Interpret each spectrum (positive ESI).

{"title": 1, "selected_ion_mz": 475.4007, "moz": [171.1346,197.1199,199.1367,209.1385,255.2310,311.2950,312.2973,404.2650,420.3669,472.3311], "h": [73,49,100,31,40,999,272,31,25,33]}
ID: Best ion formula, uncertain: C27H55O6+. (p = 0.58). Elutes at 8.6 min.
Peaks:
- m/z 311.2950 C20H39O2+
Candidates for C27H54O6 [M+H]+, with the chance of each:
- 2-[2-(2,3-dimethoxypropoxy)ethoxy]ethyl octadecanoate, CCCCCCCCCCCCCCCCCC(=O)OCCOCCOCC(COC)OC (14%)
- 2-[2-[2-(2-methoxyethoxy)ethoxy]ethoxy]ethyl octadecanoate, CCCCCCCCCCCCCCCCCC(=O)OCCOCCOCCOCCOC (8%)
- CCCCCCCCCCOC(=O)C(CCCCCC)CCOCCOCCOCCOC (6%)
- hexadecyl 4-[2-[2-(2-methoxyethoxy)ethoxy]ethoxy]butanoate, CCCCCCCCCCCCCCCCOC(=O)CCCOCCOCCOCCOC (3%)
- not listed (69%)

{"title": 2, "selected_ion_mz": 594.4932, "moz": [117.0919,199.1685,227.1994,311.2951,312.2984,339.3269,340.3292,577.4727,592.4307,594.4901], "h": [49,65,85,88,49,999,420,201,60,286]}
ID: Likely formula C32H64O8 ([M+NH4]+, ion C32H68NO8+). Much of the strong signal is not assigned to this ion. Elutes at 8.7 min.

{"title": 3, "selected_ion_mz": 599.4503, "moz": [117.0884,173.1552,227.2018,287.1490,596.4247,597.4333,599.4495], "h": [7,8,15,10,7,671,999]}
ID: Best ion formula, uncertain: C32H64NaO8+. This ion alone may not settle the call. Elutes at 8.7 min.

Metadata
Organism: Homo sapiens
Acquired on: maXis impact HD
Preparation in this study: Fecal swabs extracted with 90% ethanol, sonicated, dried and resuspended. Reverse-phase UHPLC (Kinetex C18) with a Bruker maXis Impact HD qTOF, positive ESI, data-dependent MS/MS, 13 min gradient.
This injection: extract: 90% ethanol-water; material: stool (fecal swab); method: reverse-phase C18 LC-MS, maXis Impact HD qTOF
Data set: American Gut Phase 1 - Metabolomics
